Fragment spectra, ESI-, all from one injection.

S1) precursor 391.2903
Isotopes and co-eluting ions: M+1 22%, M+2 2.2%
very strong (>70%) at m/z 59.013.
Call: Tentative formulas, best first: C21H43O4S-, score 0.17. Retention 436 s. Energy setting: 24.

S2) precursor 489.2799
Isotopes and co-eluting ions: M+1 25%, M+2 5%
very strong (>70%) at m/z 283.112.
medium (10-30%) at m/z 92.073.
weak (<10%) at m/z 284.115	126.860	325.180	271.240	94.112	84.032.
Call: Tentative formulas, best first: C27H41N2O4S-, score 0.14. Retention 443 s. Energy setting: 24.

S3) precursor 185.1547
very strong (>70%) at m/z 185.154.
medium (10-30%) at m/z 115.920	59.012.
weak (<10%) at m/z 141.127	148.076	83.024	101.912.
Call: The ion is C11H21O2-. A better scan would help confirm this. The spectrum may be mixed. Retention 433 s. Energy setting: 24.

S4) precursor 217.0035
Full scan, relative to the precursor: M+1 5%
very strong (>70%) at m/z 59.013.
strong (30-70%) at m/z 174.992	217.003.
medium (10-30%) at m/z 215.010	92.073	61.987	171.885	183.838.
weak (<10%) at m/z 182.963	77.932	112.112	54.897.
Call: Tentative formulas, best first: C4H11O6P2-, score 0.44. Mass differences fit C2H2O to 174.992. Retention 436 s. Energy setting: 24.

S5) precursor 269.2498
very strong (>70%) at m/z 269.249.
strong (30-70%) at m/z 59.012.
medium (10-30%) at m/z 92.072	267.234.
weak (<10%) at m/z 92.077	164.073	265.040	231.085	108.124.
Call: Ion C17H33O2-, likely [M-H]- of C17H34O2; structure open. The spectrum may be mixed. Retention 438 s. Energy setting: 24.

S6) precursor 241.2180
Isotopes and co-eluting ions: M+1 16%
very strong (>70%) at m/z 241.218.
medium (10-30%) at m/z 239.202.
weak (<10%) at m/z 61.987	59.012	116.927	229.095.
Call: The ion is C15H29O2-. Retention 442 s. Energy setting: 24.

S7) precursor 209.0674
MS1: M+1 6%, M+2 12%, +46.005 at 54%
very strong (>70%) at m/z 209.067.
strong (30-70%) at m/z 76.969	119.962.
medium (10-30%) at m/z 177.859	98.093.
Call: Reads as inorganic or metal-containing ion. A better scan would help confirm this. Confidence 0.78. Retention 441 s. Energy setting: 24.

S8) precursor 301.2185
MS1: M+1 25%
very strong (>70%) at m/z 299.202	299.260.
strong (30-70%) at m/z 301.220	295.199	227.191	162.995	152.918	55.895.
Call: The ion is C20H29O2-. A better scan would help confirm this. Some main peaks are unassigned, so the spectrum may be mixed. Retention 439 s. Energy setting: 24.

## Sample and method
Species: Homo sapiens
Mass spectrometer: Thermo Q Exactive Orbitrap
Study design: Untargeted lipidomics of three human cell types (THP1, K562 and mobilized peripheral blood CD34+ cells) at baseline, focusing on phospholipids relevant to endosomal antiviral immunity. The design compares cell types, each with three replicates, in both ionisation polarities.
Strain: K562
Material: cultured cells
Genotype: IFITM3 overexpression
This injection: group: K562 Oe-IFITM3; chromatography: Reversed phase; ACQUITY UPLC HSS T3 (150 x 2.1mm,1.8um)
Dataset: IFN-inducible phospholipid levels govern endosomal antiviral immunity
